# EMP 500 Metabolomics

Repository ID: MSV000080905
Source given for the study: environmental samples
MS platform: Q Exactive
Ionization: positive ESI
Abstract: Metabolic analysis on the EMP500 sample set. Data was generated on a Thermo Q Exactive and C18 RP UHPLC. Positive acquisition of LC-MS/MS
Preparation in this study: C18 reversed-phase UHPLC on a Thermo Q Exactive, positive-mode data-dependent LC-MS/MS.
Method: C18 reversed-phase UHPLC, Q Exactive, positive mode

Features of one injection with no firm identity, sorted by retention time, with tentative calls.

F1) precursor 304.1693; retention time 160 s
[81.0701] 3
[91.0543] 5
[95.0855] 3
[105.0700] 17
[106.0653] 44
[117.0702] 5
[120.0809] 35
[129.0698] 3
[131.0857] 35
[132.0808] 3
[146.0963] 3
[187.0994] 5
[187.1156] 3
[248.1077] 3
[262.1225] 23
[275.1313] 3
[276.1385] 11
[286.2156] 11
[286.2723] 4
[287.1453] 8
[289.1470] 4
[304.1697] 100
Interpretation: Tentative composition C21H22NO+. Estimated probability 0.84.
Annotated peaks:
  81.0701 C6H9+
  91.0543 C7H7+
  95.0855 C7H11+
  105.0700 C8H9+
  106.0653 C7H8N+
  117.0702 C9H9+
  120.0809 C8H10N+
  129.0698 C10H9+
  131.0857 C10H11+
  132.0808 C9H10N+
  146.0963 C10H12N+
  187.0994 C12H13NO+•
  248.1077 C17H14NO+
  262.1225 C18H16NO+
  276.1385 C19H18NO+
  304.1697 C21H22NO+ precursor

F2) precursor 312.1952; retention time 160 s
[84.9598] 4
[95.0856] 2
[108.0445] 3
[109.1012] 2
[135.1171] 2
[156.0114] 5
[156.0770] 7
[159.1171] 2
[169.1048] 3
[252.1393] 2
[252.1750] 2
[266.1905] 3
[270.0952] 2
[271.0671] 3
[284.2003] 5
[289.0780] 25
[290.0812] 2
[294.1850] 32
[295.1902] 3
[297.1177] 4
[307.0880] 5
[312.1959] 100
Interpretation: Tentative composition C20H26NO2+.

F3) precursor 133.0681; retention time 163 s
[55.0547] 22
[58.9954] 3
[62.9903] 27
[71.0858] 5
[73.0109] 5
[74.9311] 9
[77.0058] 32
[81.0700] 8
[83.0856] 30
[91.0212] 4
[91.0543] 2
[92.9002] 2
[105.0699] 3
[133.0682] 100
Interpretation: C6H13OS+; most likely C6H12OS as [M+H]+. No structure assigned. Estimated probability 0.87.
Ranked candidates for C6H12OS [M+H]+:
  0.37 1-sulfinylhexane, CCCCCC=S=O
  0.14 3-methyl-1-sulfinylpentane, CCC(C)CC=S=O
  0.49 not listed
Annotated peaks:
  55.0547 C4H7+
  58.9954 C2H3S+
  62.9903 CH3OS+
  71.0858 C5H11+
  73.0109 C3H5S+
  77.0058 C2H5OS+
  81.0700 C6H9+
  83.0856 C6H11+
  91.0212 C3H7OS+
  133.0682 C6H13OS+ precursor

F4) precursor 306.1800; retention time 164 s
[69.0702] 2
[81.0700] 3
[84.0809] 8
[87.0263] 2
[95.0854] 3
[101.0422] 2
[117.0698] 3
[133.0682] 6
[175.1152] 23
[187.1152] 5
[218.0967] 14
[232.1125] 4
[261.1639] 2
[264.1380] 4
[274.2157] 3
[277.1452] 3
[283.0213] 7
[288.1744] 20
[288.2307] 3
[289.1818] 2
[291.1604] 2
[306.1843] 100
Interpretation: Low-mass fragments fit 117.0698 C9H9+, 95.0854 C7H11+, 84.0809 C5H10N+, 81.0700 C6H9+, 69.0702 C5H9+.

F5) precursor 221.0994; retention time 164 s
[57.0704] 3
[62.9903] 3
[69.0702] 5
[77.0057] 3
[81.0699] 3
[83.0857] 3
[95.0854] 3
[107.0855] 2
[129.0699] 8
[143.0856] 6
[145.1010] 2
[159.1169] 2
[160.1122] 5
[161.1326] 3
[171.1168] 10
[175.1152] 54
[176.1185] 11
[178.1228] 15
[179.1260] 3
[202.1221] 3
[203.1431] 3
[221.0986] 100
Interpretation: Tentative composition C13H17OS+. A better scan would help confirm this.

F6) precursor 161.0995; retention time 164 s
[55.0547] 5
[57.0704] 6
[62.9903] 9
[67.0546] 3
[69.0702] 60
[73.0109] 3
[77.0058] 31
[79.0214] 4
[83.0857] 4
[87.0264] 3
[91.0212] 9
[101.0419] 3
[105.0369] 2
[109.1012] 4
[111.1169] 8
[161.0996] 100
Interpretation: C8H17OS+; most likely C8H16OS as [M+H]+. No structure assigned. Estimated probability 0.85.
Ranked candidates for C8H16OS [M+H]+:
  0.22 1-sulfinyloctane, CCCCCCCC=S=O
  0.04 3-butyl-1-oxido-2,3,4,5-tetrahydrothiophen-1-ium, CCCCC1CC[S+]([O-])C1
  0.04 2,4,6-trimethylthiane 1-oxide, CC1CC(C)S(=O)C(C)C1
  0.70 not listed
Annotated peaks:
  55.0547 C4H7+
  57.0704 C4H9+
  62.9903 CH3OS+
  67.0546 C5H7+
  69.0702 C5H9+
  73.0109 C3H5S+
  77.0058 C2H5OS+
  79.0214 C2H7OS+
  83.0857 C6H11+
  87.0264 C4H7S+
  91.0212 C3H7OS+
  101.0419 C5H9S+
  105.0369 C4H9OS+
  109.1012 C8H13+
  111.1169 C8H15+
  161.0996 C8H17OS+ precursor

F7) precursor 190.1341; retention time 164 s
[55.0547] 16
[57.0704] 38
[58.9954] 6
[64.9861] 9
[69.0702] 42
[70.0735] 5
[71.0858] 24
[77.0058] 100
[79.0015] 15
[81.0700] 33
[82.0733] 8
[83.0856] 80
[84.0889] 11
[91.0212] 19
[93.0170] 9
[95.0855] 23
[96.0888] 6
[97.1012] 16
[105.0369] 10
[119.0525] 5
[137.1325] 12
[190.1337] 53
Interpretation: C10H21OS+; most likely C10H20OS as [M+H]+. No structure assigned. What was isolated is the M+1 isotope of that ion. Estimated probability 0.84.

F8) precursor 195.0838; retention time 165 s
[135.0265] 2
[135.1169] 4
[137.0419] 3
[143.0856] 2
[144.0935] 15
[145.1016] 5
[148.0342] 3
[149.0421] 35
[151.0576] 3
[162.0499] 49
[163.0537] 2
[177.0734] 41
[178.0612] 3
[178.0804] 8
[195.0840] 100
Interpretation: C11H15OS+; most likely C11H14OS as [M+H]+. No structure assigned. Estimated probability 0.87.
Annotated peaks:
  135.0265 C8H7S+
  135.1169 C10H15+
  137.0419 C8H9S+
  143.0856 C11H11+
  144.0935 C11H12+•
  145.1016 C11H13+
  149.0421 C9H9S+
  151.0576 C9H11S+
  162.0499 C10H10S+•
  177.0734 C11H13S+
  178.0804 C11H14S+•
  195.0840 C11H15OS+ precursor
